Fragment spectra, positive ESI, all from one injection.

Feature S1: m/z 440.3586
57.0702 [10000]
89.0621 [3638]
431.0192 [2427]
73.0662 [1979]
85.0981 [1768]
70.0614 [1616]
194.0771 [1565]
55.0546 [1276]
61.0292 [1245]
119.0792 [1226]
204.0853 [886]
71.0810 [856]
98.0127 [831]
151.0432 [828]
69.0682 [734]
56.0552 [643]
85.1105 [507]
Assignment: [M+NH4]+ of C22H46O7; a weak lead is CCCCCCCCCCOCCOCCOCCOCCOCCOCCO or something close to it. A better scan would help confirm this. Eluted at 2.4 min.
Candidates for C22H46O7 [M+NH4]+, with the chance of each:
  CCCCCCCCCCOCCOCCOCCOCCOCCOCCO 0.66
  something else 0.34

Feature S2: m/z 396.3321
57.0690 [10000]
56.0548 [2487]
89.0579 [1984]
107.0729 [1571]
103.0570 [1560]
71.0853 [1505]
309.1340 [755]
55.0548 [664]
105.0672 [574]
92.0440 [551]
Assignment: Ion formula probably C20H46NO6+. Eluted at 2.4 min.
Candidates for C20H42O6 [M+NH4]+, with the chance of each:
  2-[2-[2-[2-(2-decoxyethoxy)ethoxy]ethoxy]ethoxy]ethanol, CCCCCCCCCCOCCOCCOCCOCCOCCO 0.16
  CCCCC(CC)CCCOCCOCCOCCOCCOCCO 0.06
  CCCCCCC(C)CCOCCOCCOCCOCCOCCO 0.04
  something else 0.74

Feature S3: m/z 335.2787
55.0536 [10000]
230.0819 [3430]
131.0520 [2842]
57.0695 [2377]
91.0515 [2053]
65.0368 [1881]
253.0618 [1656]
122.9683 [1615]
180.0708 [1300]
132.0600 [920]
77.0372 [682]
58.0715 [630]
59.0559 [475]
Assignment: C18H39O5+; most likely C18H38O5 as [M+H]+. No structure assigned. A better scan would help confirm this. Eluted at 2.5 min.
Candidates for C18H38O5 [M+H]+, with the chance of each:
  2-[2-[2-(2-decoxyethoxy)ethoxy]ethoxy]ethanol, CCCCCCCCCCOCCOCCOCCOCCO 0.31
  2-[2-(2-dodecylperoxyethoxy)ethoxy]ethanol, CCCCCCCCCCCCOOCCOCCOCCO 0.03
  something else 0.66

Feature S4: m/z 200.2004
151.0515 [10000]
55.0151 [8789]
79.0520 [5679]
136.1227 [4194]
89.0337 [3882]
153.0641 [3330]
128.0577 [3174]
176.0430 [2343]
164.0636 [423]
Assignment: Ion formula probably C12H26NO+. Some main peaks are unassigned, so the spectrum may be mixed. Eluted at 2.5 min.

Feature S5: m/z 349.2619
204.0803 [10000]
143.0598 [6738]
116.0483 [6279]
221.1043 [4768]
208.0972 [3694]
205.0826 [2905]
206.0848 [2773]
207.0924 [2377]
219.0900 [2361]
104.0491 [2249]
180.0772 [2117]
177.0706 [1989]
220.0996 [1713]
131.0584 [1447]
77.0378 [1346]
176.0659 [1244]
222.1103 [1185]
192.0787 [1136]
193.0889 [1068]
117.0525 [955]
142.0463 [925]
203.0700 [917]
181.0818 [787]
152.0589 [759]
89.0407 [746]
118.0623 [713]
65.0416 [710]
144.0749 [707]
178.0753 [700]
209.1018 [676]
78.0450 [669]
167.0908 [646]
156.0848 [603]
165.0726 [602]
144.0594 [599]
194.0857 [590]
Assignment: C24H33N2+; most likely C24H32N2 as [M+H]+. No structure assigned. Eluted at 2.5 min.

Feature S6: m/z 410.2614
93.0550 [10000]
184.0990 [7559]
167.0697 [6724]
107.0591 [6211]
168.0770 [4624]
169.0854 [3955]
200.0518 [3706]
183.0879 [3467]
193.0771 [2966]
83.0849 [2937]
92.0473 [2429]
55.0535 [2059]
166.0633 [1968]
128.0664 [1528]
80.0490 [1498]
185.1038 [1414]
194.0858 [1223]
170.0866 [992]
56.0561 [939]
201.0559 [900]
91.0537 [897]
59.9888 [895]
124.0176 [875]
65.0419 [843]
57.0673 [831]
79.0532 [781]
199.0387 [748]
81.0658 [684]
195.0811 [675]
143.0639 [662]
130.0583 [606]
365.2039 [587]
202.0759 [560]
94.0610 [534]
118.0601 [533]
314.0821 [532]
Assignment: Fragment formulas: 200.0518 C12H10NS+, 107.0591 C6H7N2+. Ion formula probably C25H36N3S+. Some main peaks are unassigned, so the spectrum may be mixed. Eluted at 2.9 min.

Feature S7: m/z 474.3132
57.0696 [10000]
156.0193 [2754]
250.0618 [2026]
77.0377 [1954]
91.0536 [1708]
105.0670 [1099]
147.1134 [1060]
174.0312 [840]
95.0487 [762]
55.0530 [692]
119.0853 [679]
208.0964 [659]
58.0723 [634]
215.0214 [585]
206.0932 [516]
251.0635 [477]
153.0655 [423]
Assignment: Fragments: 174.0312 C6H9NO3P+, 119.0853 C9H11+, 91.0536 C7H7+, 77.0377 C6H5+, 57.0696 C4H9+, 55.0530 C4H7+. Ion formula probably C28H45NO3P+. Likely class: Benzene and substituted derivatives. Eluted at 3.0 min.
Candidates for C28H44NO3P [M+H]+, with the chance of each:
  CC(C)(C)c1ccc(OP(N)(=O)Oc2ccc(C(C)(C)C)cc2C(C)(C)C)c(C(C)(C)C)c1 (in silico) 0.15
  something else 0.85

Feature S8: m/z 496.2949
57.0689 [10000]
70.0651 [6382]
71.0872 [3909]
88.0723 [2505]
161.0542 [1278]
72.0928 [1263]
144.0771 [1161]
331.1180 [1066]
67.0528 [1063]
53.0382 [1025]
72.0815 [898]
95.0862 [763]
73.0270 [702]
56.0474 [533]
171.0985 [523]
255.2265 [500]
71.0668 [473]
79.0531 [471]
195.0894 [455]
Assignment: Ion formula probably C28H44NNaO3P+. This ion alone may not settle the call. Eluted at 3.0 min.

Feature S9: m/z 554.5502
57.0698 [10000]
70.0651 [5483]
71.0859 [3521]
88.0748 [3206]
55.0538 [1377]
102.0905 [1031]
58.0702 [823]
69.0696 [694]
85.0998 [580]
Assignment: Ion formula probably C35H72NO3+. Eluted at 3.1 min.

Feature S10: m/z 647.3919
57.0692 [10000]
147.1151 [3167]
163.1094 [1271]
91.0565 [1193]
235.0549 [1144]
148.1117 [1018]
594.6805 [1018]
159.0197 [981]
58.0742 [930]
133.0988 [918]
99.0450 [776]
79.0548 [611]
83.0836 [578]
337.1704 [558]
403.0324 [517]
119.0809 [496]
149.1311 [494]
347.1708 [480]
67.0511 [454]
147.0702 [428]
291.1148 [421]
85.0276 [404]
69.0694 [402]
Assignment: Low-mass fragments fit 148.1117 C10H14N+, 99.0450 C5H7O2+, 83.0836 C6H11+, 79.0548 C6H7+, 57.0692 C4H9+. No confident formula. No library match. Eluted at 3.2 min.

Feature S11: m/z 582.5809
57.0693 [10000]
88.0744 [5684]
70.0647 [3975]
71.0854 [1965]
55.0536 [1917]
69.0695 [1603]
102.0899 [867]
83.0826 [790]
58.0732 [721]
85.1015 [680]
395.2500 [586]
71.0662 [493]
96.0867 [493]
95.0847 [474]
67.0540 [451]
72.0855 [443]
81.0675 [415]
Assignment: Low-mass fragments fit 88.0744 C4H10NO+, 71.0854 C5H11+, 70.0647 C4H8N+, 57.0693 C4H9+, 55.0536 C4H7+. Possible markers: 70.0647 (proline immonium). Candidate ion formulas, none certain: C37H76NO3+ (70% of fragment height). If right, neutral C37H75NO3, [M+H]+. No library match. Eluted at 3.2 min.

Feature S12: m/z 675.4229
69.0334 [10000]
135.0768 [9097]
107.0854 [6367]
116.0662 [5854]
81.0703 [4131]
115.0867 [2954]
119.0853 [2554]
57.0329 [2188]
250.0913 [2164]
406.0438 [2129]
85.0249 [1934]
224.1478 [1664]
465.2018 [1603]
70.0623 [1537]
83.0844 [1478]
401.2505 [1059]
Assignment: Low-mass fragments fit 119.0853 C9H11+, 115.0867 C5H11N2O+, 107.0854 C8H11+, 81.0703 C6H9+, 57.0329 C3H5O+. No confident formula. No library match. Eluted at 3.2 min.

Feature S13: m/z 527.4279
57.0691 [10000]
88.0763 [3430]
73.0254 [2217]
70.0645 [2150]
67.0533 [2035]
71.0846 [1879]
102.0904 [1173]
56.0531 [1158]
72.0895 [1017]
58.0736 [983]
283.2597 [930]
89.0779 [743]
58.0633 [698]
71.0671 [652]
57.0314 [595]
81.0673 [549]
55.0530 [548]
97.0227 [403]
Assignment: Low-mass fragments fit 88.0763 C4H10NO+, 71.0846 C5H11+, 70.0645 C4H8N+, 58.0633 C3H8N+, 57.0691 C4H9+. Possible markers: 70.0645 (proline immonium). No confident formula. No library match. Eluted at 3.3 min.

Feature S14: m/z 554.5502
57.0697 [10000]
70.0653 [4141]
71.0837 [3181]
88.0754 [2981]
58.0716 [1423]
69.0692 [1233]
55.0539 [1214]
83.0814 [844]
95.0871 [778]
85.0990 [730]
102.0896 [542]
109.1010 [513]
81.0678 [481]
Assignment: Ion formula probably C35H72NO3+. Eluted at 3.5 min.

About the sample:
Organism or sample type: Antarctic bacteria
Instrument: Agilent QTOF
Preparation in this study: In situ ethyl acetate extraction of 7-day cultures at 15 °C, dried, resuspended in methanol; 1 µL on Zorbax C8 RRHD column, water/acetonitrile gradient, Agilent QTOF MS/MS at 20 eV.
Sample metadata: medium: ISP4
Dataset: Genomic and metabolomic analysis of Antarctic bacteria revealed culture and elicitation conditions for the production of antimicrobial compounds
